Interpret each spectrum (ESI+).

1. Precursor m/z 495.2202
79.0544	7	C6H7+
151.0727	10
152.0567	100	C5H6N5O+
247.1300	17	C11H15N6O+
248.1134	29	C11H14N5O2+
Call: Tentatively Nc1nc2c(ncn2C2C=CC(CO)C2)c(=O)[nH]1 or a related isomer (C11H13N5O2, [2M+H]+). Another ion of the same compound would help confirm this. RT 0.7 min.

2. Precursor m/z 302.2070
72.0810	40	C4H10N+
79.0544	7	C6H7+
84.0808	9	C5H10N+
86.0965	100	C5H12N+
102.0913	8	C5H12NO+
185.1648	63	C10H21N2O+ (loss of C4H7NO3)
190.0722	51
191.1039	53
207.0989	77
213.1597	20	C11H21N2O2+ (loss of C3H7NO2)
Call: C14H28N3O4+; most likely C14H27N3O4 as [M+H]+. No structure assigned. RT 0.7 min.
Candidates for C14H27N3O4 [M+H]+, with the chance of each: 10% Leu-Val-Ala, CC(C)CC(N)C(=O)NC(C(=O)NC(C)C(=O)O)C(C)C; 8% Ile-Val-Ala, CCC(C)C(N)C(=O)NC(C(=O)NC(C)C(=O)O)C(C)C; 7% Val-Ile-Ala, CCC(C)C(NC(=O)C(N)C(C)C)C(=O)NC(C)C(=O)O; 7% Leu-Ala-Val, CC(C)CC(N)C(=O)NC(C)C(=O)NC(C(=O)O)C(C)C; 5% Ile-Ala-Val, CCC(C)C(N)C(=O)NC(C)C(=O)NC(C(=O)O)C(C)C; 63% not listed

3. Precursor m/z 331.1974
72.0810	71	C4H10N+
86.0965	58	C5H12N+
118.0862	8	C5H12NO2+
127.0865	15	C6H11N2O+
141.1022	21	C7H13N2O+ (loss of C7H14N2O4)
169.0971	21	C8H13N2O2+ (loss of C6H14N2O3)
185.1648	25	C10H21N2O+ (loss of C4H6N2O4)
186.1237	100	C8H16N3O2+ (loss of C6H11NO3)
213.1597	9	C11H21N2O2+ (loss of C3H6N2O3)
214.1186	24	C9H16N3O3+ (loss of C5H11NO2)
Call: Tentatively Asn-Val-Val, CC(C)C(NC(=O)C(NC(=O)C(N)CC(N)=O)C(C)C)C(=O)O or a related isomer (C14H26N4O5, [M+H]+). RT 0.7 min.
Candidates for C14H26N4O5 [M+H]+, with the chance of each: 37% Asn-Val-Val, CC(C)C(NC(=O)C(NC(=O)C(N)CC(N)=O)C(C)C)C(=O)O; 63% not listed

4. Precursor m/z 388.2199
70.0654	38	C4H8N+
72.0810	37	C4H10N+
84.0445	25	C4H6NO+
84.0808	23	C5H10N+
86.0965	100	C5H12N+
129.0657	19	C5H9N2O2+
132.1019	18	C6H14NO2+
168.0767	17	C7H10N3O2+
172.0717	24	C6H10N3O3+
240.0978	20	C10H14N3O4+ (loss of C6H16N2O2)
Call: Tentative composition C16H30N5O6+. RT 0.7 min.

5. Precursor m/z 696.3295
85.0285	94	C4H5O2+
87.0441	19	C4H7O2+
97.0284	59	C5H5O2+
101.0597	30	C5H9O2+
111.0440	57	C6H7O2+
113.0597	37	C6H9O2+
127.0389	23	C6H7O3+
143.0703	100	C7H11O3+
185.0808	61	C9H13O4+
203.0913	57	C9H15O5+
Call: C27H54NO19+; most likely C27H50O19 as [M+NH4]+. No structure assigned. RT 0.7 min.

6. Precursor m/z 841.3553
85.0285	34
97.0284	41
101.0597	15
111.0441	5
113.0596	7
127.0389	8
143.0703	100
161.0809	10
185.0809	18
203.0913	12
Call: By mass alone: 85.0285 C4H5O2+. No confident formula. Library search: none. RT 0.7 min.

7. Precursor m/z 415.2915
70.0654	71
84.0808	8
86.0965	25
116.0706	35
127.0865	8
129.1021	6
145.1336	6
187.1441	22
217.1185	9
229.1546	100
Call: By mass alone: 116.0706 C5H10NO2+, 86.0965 C5H12N+, 84.0808 C5H10N+, 70.0654 C4H8N+. Tentative formulas, best first: C20H39N4O5+, score 0.23. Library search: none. RT 0.7 min.

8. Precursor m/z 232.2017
55.0547	5	C4H7+ (loss of C7H19N3O2)
72.0810	100	C4H10N+ (loss of C7H16N2O2)
73.0843	9
86.0964	87	C5H12N+ (loss of C6H14N2O2)
87.0997	10
128.1069	16	C7H14NO+ (loss of C4H12N2O)
132.1018	8	C6H14NO2+ (loss of C5H12N2)
145.1335	21	C7H17N2O+ (loss of C4H9NO)
185.1367	8
187.1440	35	C9H19N2O2+ (loss of C2H7N)
Call: Tentative composition C11H26N3O2+. The call may need more than this one scan. RT 0.7 min.

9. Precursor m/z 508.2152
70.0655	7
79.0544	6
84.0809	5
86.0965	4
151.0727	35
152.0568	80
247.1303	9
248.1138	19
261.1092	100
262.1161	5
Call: By mass alone: 79.0544 C6H7+, 70.0655 C4H8N+. No confident formula. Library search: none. RT 0.7 min.

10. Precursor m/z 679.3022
59.0496	14	C3H7O+
85.0285	67	C4H5O2+
97.0284	50	C5H5O2+
101.0597	31	C5H9O2+
111.0440	30	C6H7O2+
113.0597	31	C6H9O2+
127.0389	23	C6H7O3+
143.0703	100	C7H11O3+
185.0808	41	C9H13O4+
203.0913	30	C9H15O5+
Call: Tentative composition C27H51O19+. Another ion of the same compound would help confirm this. RT 0.7 min.

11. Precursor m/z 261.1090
67.0545	5	C5H7+ (loss of C6H6N6O2)
111.0440	7	C6H7O2+ (loss of C5H6N6)
134.0460	4
151.0727	100
152.0567	45	C5H6N5O+ (loss of C6H7NO)
243.0985	4
261.1092	68	precursor
Call: C11H13N6O2+; most likely C11H12N6O2 as [M+H]+. No structure assigned. RT 0.7 min.
Candidates for C11H12N6O2 [M+H]+, with the chance of each: 19% Nc1nc(N)c2ncn(C3C=CC(C(=O)O)C3)c2n1 (in silico); 81% not listed

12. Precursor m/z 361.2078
72.0810	34	C4H10N+
74.0602	27	C3H8NO+
84.0808	37	C5H10N+
86.0965	100	C5H12N+
132.1019	57	C6H14NO2+
140.0706	23	C7H10NO2+
184.1081	28	C8H14N3O2+ (loss of C7H15NO4)
185.1649	27	C10H21N2O+ (loss of C5H8N2O5)
212.1031	24	C9H14N3O3+ (loss of C6H15NO3)
343.1973	28	C15H27N4O5+ (loss of H2O)
Call: Tentatively Gln-Thr-Leu, CC(C)CC(NC(=O)C(NC(=O)C(N)CCC(N)=O)C(C)O)C(=O)O or a related isomer (C15H28N4O6, [M+H]+). RT 0.7 min.
Candidates for C15H28N4O6 [M+H]+, with the chance of each: 30% Gln-Thr-Leu, CC(C)CC(NC(=O)C(NC(=O)C(N)CCC(N)=O)C(C)O)C(=O)O; 11% Gln-Thr-Ile, CCC(C)C(NC(=O)C(NC(=O)C(N)CCC(N)=O)C(C)O)C(=O)O; 59% not listed

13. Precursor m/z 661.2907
59.0496	9	C3H7O+
85.0285	35	C4H5O2+
97.0284	36	C5H5O2+
101.0597	26	C5H9O2+
113.0597	21	C6H9O2+
127.0389	12	C6H7O3+
143.0703	100	C7H11O3+
161.0809	15	C7H13O4+
185.0809	25	C9H13O4+
203.0911	12	C9H15O5+
Call: C27H49O18+; most likely C27H48O18 as [M+H]+. No structure assigned. RT 0.7 min.

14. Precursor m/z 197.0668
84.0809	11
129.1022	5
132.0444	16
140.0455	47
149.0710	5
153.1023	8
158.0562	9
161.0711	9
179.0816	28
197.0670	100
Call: C7H9N4O3+; most likely C7H8N4O3 as [M+H]+. No structure assigned. RT 0.7 min.

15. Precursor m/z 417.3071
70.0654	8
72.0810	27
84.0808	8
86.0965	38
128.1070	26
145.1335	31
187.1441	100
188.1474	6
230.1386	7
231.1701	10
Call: By mass alone: 86.0965 C5H12N+, 84.0808 C5H10N+, 72.0810 C4H10N+, 70.0654 C4H8N+. Tentative formulas, best first: C20H41N4O5+, score 0.30. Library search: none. RT 0.7 min.

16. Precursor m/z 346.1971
72.0810	100	C4H10N+
84.0445	13	C4H6NO+
84.0809	11	C5H10N+
86.0964	13	C5H12N+
102.0549	14	C4H8NO2+
118.0862	86	C5H12NO2+
183.1128	71	C9H15N2O2+ (loss of C6H13NO4)
201.1232	60	C9H17N2O3+ (loss of C6H11NO3)
211.1077	16	C10H15N2O3+ (loss of C5H13NO3)
229.1181	13	C10H17N2O4+ (loss of C5H11NO2)
Call: Tentatively Glu-Val-Val, CC(C)C(NC(=O)C(NC(=O)C(N)CCC(=O)O)C(C)C)C(=O)O or a related isomer (C15H27N3O6, [M+H]+). Class: Polypeptides. RT 0.7 min.
Candidates for C15H27N3O6 [M+H]+, with the chance of each: 60% Glu-Val-Val, CC(C)C(NC(=O)C(NC(=O)C(N)CCC(=O)O)C(C)C)C(=O)O; 40% not listed

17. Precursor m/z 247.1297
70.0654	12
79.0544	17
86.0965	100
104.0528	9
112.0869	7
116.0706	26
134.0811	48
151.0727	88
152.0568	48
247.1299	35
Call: By mass alone: 134.0811 C5H12NO3+, 116.0706 C5H10NO2+, 86.0965 C5H12N+, 79.0544 C6H7+, 70.0654 C4H8N+. No confident formula. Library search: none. RT 0.8 min.

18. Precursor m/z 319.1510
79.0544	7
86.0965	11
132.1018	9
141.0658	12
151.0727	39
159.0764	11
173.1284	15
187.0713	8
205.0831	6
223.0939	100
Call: By mass alone: 159.0764 C6H11N2O3+, 141.0658 C6H9N2O2+, 86.0965 C5H12N+, 79.0544 C6H7+. Tentative formulas, best first: C14H19N6O3+, score 0.26. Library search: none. RT 0.8 min.

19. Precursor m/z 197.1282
84.0809	39	C5H10N+ (loss of C5H7NO2)
130.0862	15	C6H12NO2+ (loss of C4H5N)
134.0964	100	C9H12N+ (loss of CH5NO2)
140.0454	29
151.0863	5	C8H11N2O+ (loss of C2H6O)
152.0817	10
153.1022	11	C8H13N2O+ (loss of C2H4O)
161.0709	6
179.0815	22
197.1282	26	precursor
Call: Tentatively alpha-Amino-1H-pyrrole-1-hexanoic acid, NC(CCCCn1cccc1)C(=O)O (C10H16N2O2, [M+H]+). RT 0.8 min.
Candidates for C10H16N2O2 [M+H]+, with the chance of each: 63% alpha-Amino-1H-pyrrole-1-hexanoic acid, NC(CCCCn1cccc1)C(=O)O; 37% not listed

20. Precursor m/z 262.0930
67.0545	8	C5H7+ (loss of C6H5N5O3)
83.0492	3
86.0964	4
111.0440	12	C6H7O2+ (loss of C5H5N5O)
134.0460	4
151.0727	100
152.0568	99	C5H6N5O+ (loss of C6H6O2)
243.0987	3
Call: C11H12N5O3+; most likely C11H11N5O3 as [M+H]+. No structure assigned. RT 0.8 min.

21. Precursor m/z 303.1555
67.0545	5	C5H7+
72.0810	7	C4H10N+
84.0808	3
86.0965	19	C5H12N+
185.1649	8
191.1039	100	C8H11N6+ (loss of C6H8O2)
192.1073	4
267.1351	4	C14H15N6+ (loss of 2 H2O)
303.1558	67	precursor
Call: Tentatively Nc1nc(NC2CC2)c2ncn(C=C3CC3(CO)CO)c2n1 (C14H18N6O2, [M+H]+). RT 0.8 min.
Candidates for C14H18N6O2 [M+H]+, with the chance of each: 54% Nc1nc(NC2CC2)c2ncn(C=C3CC3(CO)CO)c2n1; 5% Nc1nc(NC2CC2)c2ncn(C3C=CC(CO)C3O)c2n1; 41% not listed

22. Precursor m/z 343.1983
70.0654	100	C4H8N+
84.0809	20	C5H10N+
86.0965	29	C5H12N+
184.1081	13	C8H14N3O2+ (loss of C7H13NO3)
229.1545	48	C11H21N2O3+ (loss of C4H6N2O2)
239.1389	32	C12H19N2O3+ (loss of C3H8N2O2)
267.1335	29	C13H19N2O4+ (loss of C2H8N2O)
309.1435	49
325.1856	12	C15H25N4O4+ (loss of H2O)
326.1703	17	C15H24N3O5+ (loss of NH3)
Call: Tentatively Asn-Pro-Ile, CCC(C)C(NC(=O)C1CCCN1C(=O)C(N)CC(N)=O)C(=O)O or a related isomer (C15H26N4O5, [M+H]+). RT 0.8 min.
Candidates for C15H26N4O5 [M+H]+, with the chance of each: 14% Asn-Pro-Ile, CCC(C)C(NC(=O)C1CCCN1C(=O)C(N)CC(N)=O)C(=O)O; 8% Asn-Pro-Leu, CC(C)CC(NC(=O)C1CCCN1C(=O)C(N)CC(N)=O)C(=O)O; 78% not listed

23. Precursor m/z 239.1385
84.0809	30	C5H10N+ (loss of C7H9NO3)
89.0598	17
123.0440	12	C7H7O2+ (loss of C5H12N2O)
134.0963	21	C9H12N+ (loss of C3H7NO3)
175.1229	19	C11H15N2+ (loss of CH2O2 + H2O)
192.0653	17
193.1336	77	C11H17N2O+ (loss of CH2O2)
221.1281	14	C12H17N2O2+ (loss of H2O)
223.0962	12
239.1388	100	precursor
Call: The ion is C12H19N2O3+. This scan alone may not settle the call. RT 0.8 min.

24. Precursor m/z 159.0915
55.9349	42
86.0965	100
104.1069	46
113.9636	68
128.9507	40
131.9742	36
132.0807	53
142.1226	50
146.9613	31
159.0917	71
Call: Tentative composition C10H11N2+. Some main peaks are unassigned, so the spectrum may be mixed. RT 0.8 min.

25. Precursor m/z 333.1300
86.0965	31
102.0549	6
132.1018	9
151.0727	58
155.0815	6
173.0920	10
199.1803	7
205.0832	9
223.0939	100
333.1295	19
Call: By mass alone: 173.0920 C7H13N2O3+, 102.0549 C4H8NO2+, 86.0965 C5H12N+. Tentative formulas, best first: C14H17N6O4+, score 0.19. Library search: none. RT 0.8 min.

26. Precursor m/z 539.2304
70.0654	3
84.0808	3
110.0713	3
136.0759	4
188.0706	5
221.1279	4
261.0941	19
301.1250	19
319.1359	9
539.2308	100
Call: By mass alone: 136.0759 C8H10NO+, 84.0808 C5H10N+, 70.0654 C4H8N+. No confident formula. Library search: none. RT 0.9 min.

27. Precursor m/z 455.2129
70.0654	7	C4H8N+
72.0810	6	C4H10N+
84.0808	4	C5H10N+
116.0705	39	C5H10NO2+
122.0602	3
195.0763	50	C9H11N2O3+
223.0714	100	C10H11N2O4+
224.0744	5
294.1440	16	C14H20N3O4+ (loss of C6H11NO4)
322.1394	22	C15H20N3O5+ (loss of C5H11NO3)
Call: Tentative composition C20H31N4O8+. The call may need more than this one scan. RT 0.9 min.

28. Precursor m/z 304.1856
74.0602	36	C3H8NO+
84.0808	19	C5H10N+
86.0965	48	C5H12N+
100.0756	49	C5H10NO+
127.0865	15	C6H11N2O+ (loss of C7H15NO4)
132.1019	26	C6H14NO2+ (loss of C7H12N2O3)
145.0971	91	C6H13N2O2+ (loss of C7H13NO3)
173.0921	72	C7H13N2O3+ (loss of C6H13NO2)
191.1039	100
233.1495	15	C10H21N2O4+ (loss of C3H5NO)
Call: C13H26N3O5+; most likely C13H25N3O5 as [M+H]+. No structure assigned. Class: Polypeptides. RT 0.9 min.
Candidates for C13H25N3O5 [M+H]+, with the chance of each: 10% Ala-Thr-Leu, CC(C)CC(NC(=O)C(NC(=O)C(C)N)C(C)O)C(=O)O; 6% Thr-Ala-Leu, CC(C)CC(NC(=O)C(C)NC(=O)C(N)C(C)O)C(=O)O; 4% Ala-Thr-Ile, CCC(C)C(NC(=O)C(NC(=O)C(C)N)C(C)O)C(=O)O; 80% not listed

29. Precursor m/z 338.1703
72.0810	34	C4H10N+
84.0808	21	C5H10N+
86.0965	14	C5H12N+
120.0807	100	C8H10N+
129.1022	60	C6H13N2O+
136.0757	20	C8H10NO+
165.0546	17	C9H9O3+ (loss of C7H15N3O2)
182.0810	26	C9H12NO3+ (loss of C7H12N2O2)
191.1178	33	C11H15N2O+ (loss of C5H9NO4)
221.1284	28	C12H17N2O2+ (loss of C4H7NO3)
Call: Tentatively Thr-Ala-Phe, CC(NC(=O)C(N)C(C)O)C(=O)NC(Cc1ccccc1)C(=O)O or a related isomer (C16H23N3O5, [M+H]+). RT 0.9 min.

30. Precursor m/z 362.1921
74.0602	54	C3H8NO+
84.0444	21	C4H6NO+
84.0808	21	C5H10N+
86.0964	100	C5H12N+
132.1018	59	C6H14NO2+
140.0706	63	C7H10NO2+
168.0655	25	C8H10NO3+ (loss of C7H18N2O4)
185.0919	36	C8H13N2O3+ (loss of C7H15NO4)
203.1025	98	C8H15N2O4+ (loss of C7H13NO3)
231.0973	70	C9H15N2O5+ (loss of C6H13NO2)
Call: Tentatively Thr-Glu-Ile, CCC(C)C(NC(=O)C(CCC(=O)O)NC(=O)C(N)C(C)O)C(=O)O or a related isomer (C15H27N3O7, [M+H]+). Class: Polypeptides. RT 0.9 min.
Candidates for C15H27N3O7 [M+H]+, with the chance of each: 25% Thr-Glu-Leu, CC(C)CC(NC(=O)C(CCC(=O)O)NC(=O)C(N)C(C)O)C(=O)O; 9% Thr-Glu-Ile, CCC(C)C(NC(=O)C(CCC(=O)O)NC(=O)C(N)C(C)O)C(=O)O; 66% not listed

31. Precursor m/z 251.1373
70.0654	23	C4H8N+ (loss of C9H11NO3)
84.0809	55	C5H10N+ (loss of C8H9NO3)
86.0965	76	C5H12N+ (loss of C8H7NO3)
107.0491	25	C7H7O+ (loss of C6H12N2O2)
130.0863	20	C6H12NO2+ (loss of C7H7NO)
138.0526	34
145.0608	23	C5H9N2O3+ (loss of C8H10)
154.0836	24
206.1299	17
251.1377	100	precursor
Call: Tentative composition C13H19N2O3+. This scan alone may not settle the call. RT 0.9 min.
Candidates for C13H19N2O3 [M]+, with the chance of each: 12% O=C(O)CNC(=O)CCCCC[n+]1ccccc1 (in silico); 88% not listed

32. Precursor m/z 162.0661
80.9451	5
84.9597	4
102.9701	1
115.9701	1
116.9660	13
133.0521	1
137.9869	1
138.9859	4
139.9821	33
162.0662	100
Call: Tentative composition C8H8N3O+. RT 0.9 min.

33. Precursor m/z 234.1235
58.0656	10	C3H8N+ (loss of C9H8N2O2)
74.0603	12	C3H8NO+ (loss of C9H8N2O)
84.0809	12	C5H10N+ (loss of C7H6N2O2)
86.0964	6	C5H12N+ (loss of C7H4N2O2)
107.0491	21	C7H7O+ (loss of C5H9N3O)
132.1019	6
164.1070	40	C10H14NO+ (loss of C2H2N2O)
170.0633	27
171.0667	6
234.1237	100	precursor
Call: Tentative composition C12H16N3O2+. RT 0.9 min.

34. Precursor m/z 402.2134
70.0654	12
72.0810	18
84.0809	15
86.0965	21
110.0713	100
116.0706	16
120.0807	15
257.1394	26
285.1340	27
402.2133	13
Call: By mass alone: 120.0807 C8H10N+, 116.0706 C5H10NO2+, 86.0965 C5H12N+, 84.0809 C5H10N+, 72.0810 C4H10N+, 70.0654 C4H8N+. No confident formula. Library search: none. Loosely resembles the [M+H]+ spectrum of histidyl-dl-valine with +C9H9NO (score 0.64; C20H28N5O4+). RT 0.9 min.

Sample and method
Organism or sample type: Homo sapiens
MS platform: Q Exactive
Study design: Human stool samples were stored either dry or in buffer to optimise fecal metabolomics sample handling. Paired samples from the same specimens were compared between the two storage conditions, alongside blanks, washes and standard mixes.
This injection: method: C18 RP UHPLC positive, Q Exactive; material: stool; treatment: stored dry (no buffer)
Project: Neurogerm Core buffer-stored samples.
